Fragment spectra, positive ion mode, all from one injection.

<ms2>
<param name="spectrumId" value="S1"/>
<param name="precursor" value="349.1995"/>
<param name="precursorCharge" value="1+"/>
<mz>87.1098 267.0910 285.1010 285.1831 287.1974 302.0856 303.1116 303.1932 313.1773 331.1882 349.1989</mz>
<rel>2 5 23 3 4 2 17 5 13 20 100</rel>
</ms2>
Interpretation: Losses from the precursor: H2O to 331.1882, 2 H2O to 313.1773, CH2O2 to 303.1932, CH2O2 + H2O to 285.1831. Retention 228 s.

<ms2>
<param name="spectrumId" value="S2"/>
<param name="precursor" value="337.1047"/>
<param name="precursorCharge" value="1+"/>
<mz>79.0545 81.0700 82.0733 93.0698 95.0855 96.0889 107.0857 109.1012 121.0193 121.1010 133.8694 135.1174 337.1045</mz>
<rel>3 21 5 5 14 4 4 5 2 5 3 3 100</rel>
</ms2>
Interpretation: C18H18NaO5+; most likely C18H18O5 as [M+Na]+. No structure assigned. (p = 0.76). Retention 299 s.
Peak assignments: m/z 79.0545 C6H7+; m/z 81.0700 C6H9+; m/z 93.0698 C7H9+; m/z 95.0855 C7H11+; m/z 107.0857 C8H11+; m/z 109.1012 C8H13+; m/z 121.1010 C9H13+; m/z 135.1174 C10H15+; m/z 337.1045 precursor

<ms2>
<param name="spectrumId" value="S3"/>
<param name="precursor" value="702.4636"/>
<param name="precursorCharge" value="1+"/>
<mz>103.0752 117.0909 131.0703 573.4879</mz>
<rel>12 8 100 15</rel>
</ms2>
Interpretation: C33H68NO14+; most likely C33H64O14 as [M+NH4]+. No structure assigned. Class: Carboxylic acids and derivatives. (p = 0.88). Retention 282 s.
Peak assignments: m/z 103.0752 C5H11O2+; m/z 117.0909 C6H13O2+; m/z 131.0703 C6H11O3+

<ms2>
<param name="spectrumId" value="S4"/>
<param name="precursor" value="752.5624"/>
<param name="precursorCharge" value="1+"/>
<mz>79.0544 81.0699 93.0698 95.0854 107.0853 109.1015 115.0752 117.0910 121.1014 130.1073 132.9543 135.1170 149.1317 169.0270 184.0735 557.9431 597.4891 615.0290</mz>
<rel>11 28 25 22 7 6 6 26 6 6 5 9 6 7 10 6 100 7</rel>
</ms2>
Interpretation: Formula candidates: C50H74NO4+, score 0.41. Fragments with one fitting formula: 135.1170 C10H15+, 121.1014 C9H13+, 117.0910 C6H13O2+, 109.1015 C8H13+, 107.0853 C8H11+, 95.0854 C7H11+, 93.0698 C7H9+, 81.0699 C6H9+, 79.0544 C6H7+. Retention 372 s.

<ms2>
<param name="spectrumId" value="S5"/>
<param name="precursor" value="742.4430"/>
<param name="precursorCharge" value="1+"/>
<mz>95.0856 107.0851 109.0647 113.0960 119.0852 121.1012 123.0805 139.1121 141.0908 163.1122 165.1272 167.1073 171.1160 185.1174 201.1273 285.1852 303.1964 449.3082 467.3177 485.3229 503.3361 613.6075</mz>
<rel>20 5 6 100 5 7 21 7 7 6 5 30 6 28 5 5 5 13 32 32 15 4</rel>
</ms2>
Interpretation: Fragments with one fitting formula: 167.1073 C10H15O2+, 163.1122 C11H15O+, 139.1121 C9H15O+, 123.0805 C8H11O+, 121.1012 C9H13+, 119.0852 C9H11+, 113.0960 C7H13O+, 109.0647 C7H9O+, 107.0851 C8H11+, 95.0856 C7H11+. Retention 219 s.

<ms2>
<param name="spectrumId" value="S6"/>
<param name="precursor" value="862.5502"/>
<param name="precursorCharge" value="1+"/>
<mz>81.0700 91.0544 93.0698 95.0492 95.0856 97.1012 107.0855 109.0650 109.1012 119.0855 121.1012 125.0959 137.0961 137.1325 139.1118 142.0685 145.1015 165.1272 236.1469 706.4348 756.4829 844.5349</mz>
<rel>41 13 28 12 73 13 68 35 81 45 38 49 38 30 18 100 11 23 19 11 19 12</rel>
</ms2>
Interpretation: Fragments with one fitting formula: 145.1015 C11H13+, 139.1118 C9H15O+, 137.1325 C10H17+, 137.0961 C9H13O+, 121.1012 C9H13+, 119.0855 C9H11+, 109.1012 C8H13+, 109.0650 C7H9O+, 107.0855 C8H11+, 97.1012 C7H13+, 95.0856 C7H11+, 95.0492 C6H7O+, 93.0698 C7H9+, 91.0544 C7H7+, 81.0700 C6H9+. Retention 358 s.

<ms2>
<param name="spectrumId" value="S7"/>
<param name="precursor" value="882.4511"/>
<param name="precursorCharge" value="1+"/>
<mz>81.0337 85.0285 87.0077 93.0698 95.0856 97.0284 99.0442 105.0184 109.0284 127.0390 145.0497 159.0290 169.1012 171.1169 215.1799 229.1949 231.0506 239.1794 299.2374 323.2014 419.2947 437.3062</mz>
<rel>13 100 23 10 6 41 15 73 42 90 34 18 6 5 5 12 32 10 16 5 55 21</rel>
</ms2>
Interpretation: Ion formula probably C44H68NO17+. (p = 0.63). Retention 260 s.
Peak assignments: m/z 81.0337 C5H5O+; m/z 85.0285 C4H5O2+; m/z 87.0077 C3H3O3+; m/z 93.0698 C7H9+; m/z 95.0856 C7H11+; m/z 97.0284 C5H5O2+; m/z 99.0442 C5H7O2+; m/z 105.0184 C3H5O4+; m/z 109.0284 C6H5O2+; m/z 127.0390 C6H7O3+; m/z 145.0497 C6H9O4+; m/z 159.0290 C6H7O5+; m/z 169.1012 C13H13+; m/z 171.1169 C13H15+; m/z 215.1799 C16H23+; m/z 229.1949 C17H25+; m/z 231.0506 C9H11O7+; m/z 239.1794 C18H23+; m/z 299.2374 C21H31O+; m/z 323.2014 C22H27O2+; m/z 419.2947 C29H39O2+; m/z 437.3062 C29H41O3+

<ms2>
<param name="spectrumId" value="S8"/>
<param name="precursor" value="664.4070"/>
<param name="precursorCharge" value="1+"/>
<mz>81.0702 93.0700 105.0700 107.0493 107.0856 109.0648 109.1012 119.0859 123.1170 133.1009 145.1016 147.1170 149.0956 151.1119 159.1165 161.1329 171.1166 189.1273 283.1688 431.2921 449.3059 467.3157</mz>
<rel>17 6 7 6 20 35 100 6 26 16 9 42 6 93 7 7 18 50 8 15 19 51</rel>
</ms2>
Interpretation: C36H58NO10+; most likely C36H54O10 as [M+NH4]+. No structure assigned. (p = 0.88). Retention 213 s.
Peak assignments: m/z 81.0702 C6H9+; m/z 93.0700 C7H9+; m/z 105.0700 C8H9+; m/z 107.0493 C7H7O+; m/z 107.0856 C8H11+; m/z 109.0648 C7H9O+; m/z 109.1012 C8H13+; m/z 119.0859 C9H11+; m/z 123.1170 C9H15+; m/z 133.1009 C10H13+; m/z 145.1016 C11H13+; m/z 147.1170 C11H15+; m/z 149.0956 C10H13O+; m/z 151.1119 C10H15O+; m/z 159.1165 C12H15+; m/z 161.1329 C12H17+; m/z 171.1166 C13H15+; m/z 189.1273 C13H17O+; m/z 283.1688 C19H23O2+; m/z 467.3157 C30H43O4+

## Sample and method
Species: Cucumis melo
Mass spectrometer: Q Exactive
Treatment: Pseudomonas 1606 and 3610 together
Material: root
Study: bacterized plants
